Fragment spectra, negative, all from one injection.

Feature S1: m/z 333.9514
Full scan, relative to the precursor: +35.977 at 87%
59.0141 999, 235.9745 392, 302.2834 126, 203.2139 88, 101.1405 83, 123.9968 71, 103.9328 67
Likely salt cluster ion: C6H11NO8PK2-. (p = 0.96). Observed at 1.5 min. Collision energy 40.

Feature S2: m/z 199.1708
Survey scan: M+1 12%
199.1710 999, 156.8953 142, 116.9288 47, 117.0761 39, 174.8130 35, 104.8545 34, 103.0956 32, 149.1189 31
Best ion formula, uncertain: C12H23O2-. Observed at 1.6 min. Collision energy 40.

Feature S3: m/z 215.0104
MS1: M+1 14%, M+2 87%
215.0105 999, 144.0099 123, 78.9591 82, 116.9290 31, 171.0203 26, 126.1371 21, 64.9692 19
Best ion formula, uncertain: C10H3N2O4-. Observed at 1.6 min. Collision energy 40.

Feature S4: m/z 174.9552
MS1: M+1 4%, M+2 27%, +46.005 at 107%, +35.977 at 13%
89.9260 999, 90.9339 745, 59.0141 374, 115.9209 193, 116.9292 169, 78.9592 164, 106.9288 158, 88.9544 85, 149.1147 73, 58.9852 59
Reads as inorganic or metal-containing ion. (p = 0.80). Observed at 1.6 min. Collision energy 40.

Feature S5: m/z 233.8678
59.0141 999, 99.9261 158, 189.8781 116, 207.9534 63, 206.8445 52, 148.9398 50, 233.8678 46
Reads as inorganic or metal-containing ion. (p = 0.80). Observed at 1.6 min. Collision energy 40.

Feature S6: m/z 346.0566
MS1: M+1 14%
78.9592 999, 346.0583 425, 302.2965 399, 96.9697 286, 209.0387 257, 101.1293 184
Ion C10H13N5O7P-, likely [M-H]- of C10H14N5O7P; structure open. (p = 0.78). Observed at 1.6 min. Collision energy 40.
Peaks: 78.9592 O3P- | 96.9697 H2O4P- | 346.0583 C10H13N5O7P- precursor
Candidates for C10H14N5O7P [M-H]-, with the chance of each: 2'-Deoxyguanosine 5'-monophosphate, Nc1nc(O)c2ncn(C3CC(O)C(COP(=O)(O)O)O3)c2n1, p=27% | Zidovudine monophosphate, Cc1cn(C2CC(N=[N+]=[N-])C(COP(=O)(O)O)O2)c(=O)nc1O, p=6% | adenosine 5'-monophosphate, Nc1ncnc2c1ncn2C1OC(COP(=O)(O)O)C(O)C1O, p=6% | none of these, p=61%

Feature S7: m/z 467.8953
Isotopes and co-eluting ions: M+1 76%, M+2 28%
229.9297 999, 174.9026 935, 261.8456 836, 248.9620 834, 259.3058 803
Reads as inorganic or metal-containing ion. (p = 0.65). Observed at 1.6 min. Collision energy 40.

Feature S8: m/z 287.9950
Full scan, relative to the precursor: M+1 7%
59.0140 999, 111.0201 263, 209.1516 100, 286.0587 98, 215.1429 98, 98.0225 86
Not annotated. Observed at 1.6 min. Collision energy 40.

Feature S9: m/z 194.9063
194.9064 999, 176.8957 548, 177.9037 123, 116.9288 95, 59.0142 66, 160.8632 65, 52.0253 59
Reads as inorganic or metal-containing ion. (p = 0.80). Observed at 1.6 min. Collision energy 40.

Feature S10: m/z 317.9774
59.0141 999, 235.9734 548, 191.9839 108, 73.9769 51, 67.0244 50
Likely salt cluster ion: C6H11NO8PNaK-. This scan alone may not settle the call. (p = 0.93). Observed at 1.6 min. Collision energy 40.

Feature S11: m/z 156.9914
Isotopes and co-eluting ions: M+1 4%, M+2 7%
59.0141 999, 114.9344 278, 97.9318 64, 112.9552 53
Neutral losses: H3PO4 to 59.0141. Observed at 1.6 min. Collision energy 40.

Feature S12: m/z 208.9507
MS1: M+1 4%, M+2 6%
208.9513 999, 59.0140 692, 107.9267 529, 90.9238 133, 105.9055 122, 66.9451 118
Reads as inorganic or metal-containing ion. (p = 0.65). Observed at 1.6 min. Collision energy 40.

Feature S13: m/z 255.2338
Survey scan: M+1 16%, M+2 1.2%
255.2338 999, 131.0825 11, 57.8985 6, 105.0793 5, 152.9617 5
Best ion formula, uncertain: C16H31O2-. Observed at 1.6 min. Collision energy 40.

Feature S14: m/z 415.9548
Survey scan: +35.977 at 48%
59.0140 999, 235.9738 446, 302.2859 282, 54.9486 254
Likely salt cluster ion: C8H14NO10PNaK2-. (p = 0.87). Observed at 1.7 min. Collision energy 40.

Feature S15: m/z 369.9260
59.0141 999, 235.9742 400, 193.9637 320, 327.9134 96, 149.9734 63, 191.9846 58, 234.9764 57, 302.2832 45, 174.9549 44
Reads as inorganic or metal-containing ion. (p = 0.80). Observed at 1.7 min. Collision energy 40.

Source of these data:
Source: Mus musculus
Instrument: Thermo Q Exactive HF hybrid Orbitrap
Preparation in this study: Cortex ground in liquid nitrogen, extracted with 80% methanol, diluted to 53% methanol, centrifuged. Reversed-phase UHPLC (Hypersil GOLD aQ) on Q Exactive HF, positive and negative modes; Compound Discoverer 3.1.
Genotype: wild type
Strain: C57 (wild-type control for Shank3b)
Material: anterior cingulate cortex
Sample metadata: treatment: WT; sample source: Anterior Cingulate Cortex
Title: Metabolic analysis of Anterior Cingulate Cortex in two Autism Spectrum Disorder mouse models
